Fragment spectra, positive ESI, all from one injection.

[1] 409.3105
* (112.0751, 11) C6H10NO+
* (129.0661, 51) C5H9N2O2+
* (130.0496, 100) C5H8NO3+
* (147.0769, 60) C5H11N2O3+
* (149.1328, 6) C11H17+
* (175.1080, 13) C7H15N2O3+
* (175.1457, 6) C13H19+
* (245.2271, 17) C18H29+
* (263.2365, 31) C18H31O+
* (264.2397, 18)
* (351.3041, 9)
* (391.2929, 11) C23H39N2O3+ loss of H2O
* (392.2813, 13) C23H38NO4+ loss of NH3
* (409.3078, 25) precursor
Likely formula C23H40N2O4 ([M+H]+, ion C23H41N2O4+). Observed at 6.0 min.

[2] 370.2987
* (95.0896, 10)
* (121.0653, 27) C8H9O+
* (127.1433, 10)
* (133.0843, 17)
* (140.0808, 10)
* (141.1298, 10)
* (165.0915, 24) C10H13O2+
* (183.1398, 10)
* (227.1272, 100) C12H19O4+
* (228.1337, 24)
* (279.1553, 9)
* (304.1147, 11)
* (330.2512, 9)
* (357.1981, 9)
Best ion formula, uncertain: C21H40NO4+. Observed at 6.4 min.

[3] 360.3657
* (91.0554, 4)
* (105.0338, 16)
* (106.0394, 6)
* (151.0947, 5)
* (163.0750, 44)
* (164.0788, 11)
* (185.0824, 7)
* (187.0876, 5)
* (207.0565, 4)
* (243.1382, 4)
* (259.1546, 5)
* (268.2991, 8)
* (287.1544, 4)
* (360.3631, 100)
The ion is C25H46N+. Observed at 6.8 min.

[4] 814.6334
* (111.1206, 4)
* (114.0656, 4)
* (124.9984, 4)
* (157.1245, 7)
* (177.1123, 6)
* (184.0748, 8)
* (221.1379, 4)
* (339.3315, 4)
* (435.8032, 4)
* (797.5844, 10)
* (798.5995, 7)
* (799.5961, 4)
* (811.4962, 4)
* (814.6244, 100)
Best ion formula, uncertain: C46H89NO8P+. Observed at 7.9 min.

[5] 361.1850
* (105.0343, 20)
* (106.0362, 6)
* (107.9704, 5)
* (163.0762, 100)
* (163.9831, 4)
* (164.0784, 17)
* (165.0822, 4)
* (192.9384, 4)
Best ion formula, uncertain: C20H26NO5+. What was isolated is the M+1 isotope of that ion. Observed at 8.4 min.

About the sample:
Species: Homo sapiens
Instrument: maXis
Run details: material: skin swab
Study: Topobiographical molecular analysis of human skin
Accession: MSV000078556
